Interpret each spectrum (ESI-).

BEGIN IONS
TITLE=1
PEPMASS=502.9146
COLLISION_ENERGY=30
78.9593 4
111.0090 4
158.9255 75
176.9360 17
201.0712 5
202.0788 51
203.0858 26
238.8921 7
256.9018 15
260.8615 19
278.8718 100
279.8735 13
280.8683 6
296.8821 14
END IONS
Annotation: Reads as inorganic or metal-containing ion. Estimated probability 0.80. The spectrum may be mixed. Elutes at 6.3 min.

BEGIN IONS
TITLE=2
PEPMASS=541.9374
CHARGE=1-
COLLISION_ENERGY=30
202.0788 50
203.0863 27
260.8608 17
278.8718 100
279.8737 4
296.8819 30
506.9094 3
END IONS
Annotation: Reads as inorganic or metal-containing ion. Estimated probability 0.65. Elutes at 6.3 min.

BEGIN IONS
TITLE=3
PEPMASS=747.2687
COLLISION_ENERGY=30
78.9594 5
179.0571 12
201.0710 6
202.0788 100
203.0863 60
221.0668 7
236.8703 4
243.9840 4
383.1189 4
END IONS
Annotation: Ranked ion formulas (unconfirmed): C27H48N4O18P- (94% of fragment height). Top candidate: [M-H]- of C27H49N4O18P. If C27H48N4O18P-: main product ions: 221.0668 C8H13O7-, 78.9594 O3P-. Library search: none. Elutes at 6.5 min.

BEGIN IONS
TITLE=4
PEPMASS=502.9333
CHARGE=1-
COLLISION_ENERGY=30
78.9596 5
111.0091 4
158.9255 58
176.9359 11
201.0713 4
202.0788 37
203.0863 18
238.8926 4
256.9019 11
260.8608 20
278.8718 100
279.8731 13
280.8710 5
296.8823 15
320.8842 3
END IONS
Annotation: Reads as inorganic or metal-containing ion. Estimated probability 0.65. The spectrum may be mixed. Elutes at 6.3 min.

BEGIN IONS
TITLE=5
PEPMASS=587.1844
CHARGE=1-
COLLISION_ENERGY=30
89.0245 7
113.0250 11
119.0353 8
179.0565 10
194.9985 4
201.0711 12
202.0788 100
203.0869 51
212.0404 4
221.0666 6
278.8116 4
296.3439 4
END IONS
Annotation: Ranked ion formulas (unconfirmed): C23H31N4O14- (86% of fragment height). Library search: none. Elutes at 6.7 min.

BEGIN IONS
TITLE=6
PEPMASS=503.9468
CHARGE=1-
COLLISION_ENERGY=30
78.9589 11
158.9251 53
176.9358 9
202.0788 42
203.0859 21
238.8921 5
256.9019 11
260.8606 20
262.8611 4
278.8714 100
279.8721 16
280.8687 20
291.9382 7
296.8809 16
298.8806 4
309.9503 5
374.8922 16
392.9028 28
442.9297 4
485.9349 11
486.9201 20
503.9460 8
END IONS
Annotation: Reads as inorganic or metal-containing ion. Estimated probability 0.65. The spectrum may be mixed. Elutes at 6.4 min.

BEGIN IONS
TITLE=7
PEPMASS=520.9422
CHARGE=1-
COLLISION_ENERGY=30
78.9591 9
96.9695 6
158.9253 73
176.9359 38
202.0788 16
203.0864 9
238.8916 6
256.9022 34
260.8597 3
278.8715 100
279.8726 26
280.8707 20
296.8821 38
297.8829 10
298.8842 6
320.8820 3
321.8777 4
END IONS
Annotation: Reads as inorganic or metal-containing ion. Estimated probability 0.65. The spectrum may be mixed. Elutes at 6.3 min.

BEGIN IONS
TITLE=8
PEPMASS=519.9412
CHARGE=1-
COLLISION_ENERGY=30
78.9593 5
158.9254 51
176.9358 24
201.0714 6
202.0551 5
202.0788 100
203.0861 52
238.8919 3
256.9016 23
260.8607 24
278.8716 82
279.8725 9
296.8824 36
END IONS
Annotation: Reads as inorganic or metal-containing ion. Estimated probability 0.65. Elutes at 6.3 min.

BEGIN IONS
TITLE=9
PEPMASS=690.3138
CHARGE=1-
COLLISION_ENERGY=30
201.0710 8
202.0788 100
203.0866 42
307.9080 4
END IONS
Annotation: Ranked ion formulas (unconfirmed): C35H48NO13- (76% of fragment height). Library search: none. Elutes at 6.6 min.

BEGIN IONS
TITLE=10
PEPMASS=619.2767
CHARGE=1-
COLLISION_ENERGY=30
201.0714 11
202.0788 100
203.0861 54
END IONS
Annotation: Ranked ion formulas (unconfirmed): C32H43O12- (88% of fragment height). Top candidate: [M-H]- of C32H44O12. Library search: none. Elutes at 6.7 min.

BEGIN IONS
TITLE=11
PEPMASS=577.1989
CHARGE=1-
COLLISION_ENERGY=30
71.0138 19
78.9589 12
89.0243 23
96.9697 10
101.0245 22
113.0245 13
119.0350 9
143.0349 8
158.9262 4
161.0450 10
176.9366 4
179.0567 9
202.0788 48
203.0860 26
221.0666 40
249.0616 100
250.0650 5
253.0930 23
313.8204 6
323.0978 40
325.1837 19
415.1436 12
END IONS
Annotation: Tentative composition C21H37O18-. Estimated probability 0.80. Elutes at 6.3 min.
Peaks:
71.0138 C3H3O2-
89.0243 C3H5O3-
101.0245 C4H5O3-
113.0245 C5H5O3-
119.0350 C4H7O4-
143.0349 C6H7O4-
161.0450 C6H9O5-
179.0567 C6H11O6-
221.0666 C8H13O7-
249.0616 C9H13O8-
253.0930 C9H17O8-
323.0978 C12H19O10-

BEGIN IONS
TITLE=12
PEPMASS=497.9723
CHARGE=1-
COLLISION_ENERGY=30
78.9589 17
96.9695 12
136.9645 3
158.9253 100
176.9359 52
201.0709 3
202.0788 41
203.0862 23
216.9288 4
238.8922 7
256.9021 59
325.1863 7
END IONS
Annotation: C9H15N3O15P3-; most likely C9H16N3O15P3 as [M-H]-. No structure assigned. Much of the strong signal is not assigned to this ion. Elutes at 6.4 min.

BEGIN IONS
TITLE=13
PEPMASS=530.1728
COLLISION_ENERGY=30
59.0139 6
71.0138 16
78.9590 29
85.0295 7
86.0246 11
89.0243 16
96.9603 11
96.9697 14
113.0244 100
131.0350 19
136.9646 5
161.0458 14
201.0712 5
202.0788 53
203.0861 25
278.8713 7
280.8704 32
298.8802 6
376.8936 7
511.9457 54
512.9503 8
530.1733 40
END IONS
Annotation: Tentative composition C19H32NO16-. Estimated probability 0.53. Elutes at 6.4 min.
Possible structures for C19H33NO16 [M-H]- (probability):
0.07 COC1OC(C(=O)O)C(OC2OC(COC3OC(CO)C(O)C(O)C3O)C(O)C(O)C2N)C(O)C1O
0.06 NC(COC1OC(CO)C(O)C(OC2OCC(O)C(OC3OCC(O)C(O)C3O)C2O)C1O)C(=O)O
0.03 COC1OC(COC2OC(C(=O)O)C(OC3OC(CO)C(O)C(O)C3O)C(O)C2N)C(O)C(O)C1O
0.84 not listed
Peaks:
59.0139 C2H3O2-
71.0138 C3H3O2-
85.0295 C4H5O2-
86.0246 C3H4NO2-
89.0243 C3H5O3-
113.0244 C5H5O3-
131.0350 C5H7O4-
161.0458 C6H9O5-
530.1733 precursor

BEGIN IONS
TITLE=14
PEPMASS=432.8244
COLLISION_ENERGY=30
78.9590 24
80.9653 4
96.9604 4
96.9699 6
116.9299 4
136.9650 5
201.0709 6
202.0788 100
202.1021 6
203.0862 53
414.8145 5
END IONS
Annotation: Reads as inorganic or metal-containing ion. Estimated probability 0.80. Elutes at 6.4 min.

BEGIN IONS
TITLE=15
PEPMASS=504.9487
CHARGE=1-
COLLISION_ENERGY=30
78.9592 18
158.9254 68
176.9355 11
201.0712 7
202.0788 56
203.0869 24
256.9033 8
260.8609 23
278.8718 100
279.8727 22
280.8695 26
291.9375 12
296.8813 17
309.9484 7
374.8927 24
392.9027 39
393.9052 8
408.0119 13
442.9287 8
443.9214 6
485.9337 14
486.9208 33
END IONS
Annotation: Reads as inorganic or metal-containing ion. Estimated probability 0.65. The spectrum may be mixed. Elutes at 6.4 min.

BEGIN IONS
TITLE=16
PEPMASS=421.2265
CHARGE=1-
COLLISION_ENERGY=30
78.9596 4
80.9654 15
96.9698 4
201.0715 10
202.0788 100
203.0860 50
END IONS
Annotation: Ranked ion formulas (unconfirmed): C20H37O7S- (70% of fragment height). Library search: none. The spectrum may be mixed. Elutes at 6.6 min.

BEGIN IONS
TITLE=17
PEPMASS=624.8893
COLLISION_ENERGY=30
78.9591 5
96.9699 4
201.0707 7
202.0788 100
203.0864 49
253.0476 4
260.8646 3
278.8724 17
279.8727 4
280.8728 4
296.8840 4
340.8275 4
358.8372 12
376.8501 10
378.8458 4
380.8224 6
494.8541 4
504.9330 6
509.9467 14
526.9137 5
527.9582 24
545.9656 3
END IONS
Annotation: Reads as inorganic or metal-containing ion. Estimated probability 0.65. Elutes at 6.3 min.

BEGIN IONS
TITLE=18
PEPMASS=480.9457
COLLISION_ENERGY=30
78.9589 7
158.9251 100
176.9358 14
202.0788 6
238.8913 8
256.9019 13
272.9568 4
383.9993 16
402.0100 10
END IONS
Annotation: Reads as inorganic or metal-containing ion. Estimated probability 0.80. Elutes at 6.4 min.

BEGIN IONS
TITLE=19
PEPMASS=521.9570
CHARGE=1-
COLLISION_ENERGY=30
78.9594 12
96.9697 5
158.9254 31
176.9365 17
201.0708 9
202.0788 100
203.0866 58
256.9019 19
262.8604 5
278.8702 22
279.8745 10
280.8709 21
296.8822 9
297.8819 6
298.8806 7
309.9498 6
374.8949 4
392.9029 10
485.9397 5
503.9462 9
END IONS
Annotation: Reads as inorganic or metal-containing ion. Estimated probability 0.65. Elutes at 6.4 min.

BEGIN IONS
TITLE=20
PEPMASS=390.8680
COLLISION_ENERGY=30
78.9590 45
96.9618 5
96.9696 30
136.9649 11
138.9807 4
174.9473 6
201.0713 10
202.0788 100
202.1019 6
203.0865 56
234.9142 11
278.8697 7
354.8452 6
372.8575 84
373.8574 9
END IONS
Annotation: Reads as inorganic or metal-containing ion. Estimated probability 0.80. Elutes at 6.4 min.

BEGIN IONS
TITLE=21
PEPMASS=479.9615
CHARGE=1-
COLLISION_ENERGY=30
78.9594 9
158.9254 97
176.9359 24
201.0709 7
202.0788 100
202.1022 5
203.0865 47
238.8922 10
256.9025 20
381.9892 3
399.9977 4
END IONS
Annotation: C9H13N3O14P3-; most likely C9H14N3O14P3 as [M-H]-. No structure assigned. Much of the strong signal is not assigned to this ion. Elutes at 6.3 min.

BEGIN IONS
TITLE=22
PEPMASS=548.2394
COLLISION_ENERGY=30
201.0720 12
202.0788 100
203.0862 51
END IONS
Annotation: Ranked ion formulas (unconfirmed): C21H44NO11P2- (83% of fragment height); C28H39NO8P- (83% of fragment height). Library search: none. Elutes at 6.8 min.

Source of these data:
MS platform: Thermo Orbitrap Exploris 120
This injection: run type: pooled QC; chromatography: HILIC; ACQUITY UPLC BEH Amide (150 x 2.1 mm, 1.7 μm); material: Tumor cells
Dataset: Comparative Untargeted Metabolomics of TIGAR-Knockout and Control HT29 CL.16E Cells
